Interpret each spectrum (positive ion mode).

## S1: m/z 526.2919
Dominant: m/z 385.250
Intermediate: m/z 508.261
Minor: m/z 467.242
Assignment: Ion formula probably C27H45NO7P+. This scan alone may not settle the call. (p = 0.70). Observed at 6.6 min.
Peaks: 385.250 C21H38O4P+ loss of C6H7NO3

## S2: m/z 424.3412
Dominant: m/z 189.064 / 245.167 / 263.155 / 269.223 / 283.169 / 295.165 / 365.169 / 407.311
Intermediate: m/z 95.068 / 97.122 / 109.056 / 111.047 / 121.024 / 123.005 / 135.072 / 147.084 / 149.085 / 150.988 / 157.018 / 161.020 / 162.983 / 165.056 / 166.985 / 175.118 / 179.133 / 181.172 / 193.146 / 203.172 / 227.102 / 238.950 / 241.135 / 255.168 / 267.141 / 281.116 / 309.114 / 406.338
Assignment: Ion formula probably C25H46NO4+. Observed at 6.7 min.

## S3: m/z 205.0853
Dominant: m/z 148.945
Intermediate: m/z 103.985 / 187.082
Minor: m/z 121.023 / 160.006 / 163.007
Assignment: Ion formula probably C12H13O3+. This scan alone may not settle the call. Much of the strong signal is not assigned to this ion. Observed at 6.8 min.

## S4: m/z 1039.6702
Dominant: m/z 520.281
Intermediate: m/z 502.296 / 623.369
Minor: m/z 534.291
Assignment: Ion formula probably C52H101N2O14P2+. This scan alone may not settle the call. Much of the strong signal is not assigned to this ion. Observed at 6.8 min.

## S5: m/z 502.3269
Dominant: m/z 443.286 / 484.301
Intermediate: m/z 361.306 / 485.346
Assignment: Ion formula probably C26H49NO6P+. This scan alone may not settle the call. Observed at 6.9 min.

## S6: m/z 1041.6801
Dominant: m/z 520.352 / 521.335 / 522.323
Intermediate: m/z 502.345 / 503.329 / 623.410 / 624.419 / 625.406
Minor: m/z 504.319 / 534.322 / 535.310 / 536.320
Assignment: Ion formula probably C52H101N2O14P2+. The selected precursor is its M+2 isotope peak. Observed at 6.9 min.

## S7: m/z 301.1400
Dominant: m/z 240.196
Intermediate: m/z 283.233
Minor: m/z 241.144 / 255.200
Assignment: Ion formula probably C16H22NaO4+. This scan alone may not settle the call. Observed at 6.9 min.

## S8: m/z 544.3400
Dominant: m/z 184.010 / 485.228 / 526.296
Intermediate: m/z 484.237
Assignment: Composition C28H51NO7P+; not identified further. This scan alone may not settle the call. Much of the strong signal is not assigned to this ion. Observed at 7.0 min.

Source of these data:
Instrument: LTQ Velos ETD
Sample: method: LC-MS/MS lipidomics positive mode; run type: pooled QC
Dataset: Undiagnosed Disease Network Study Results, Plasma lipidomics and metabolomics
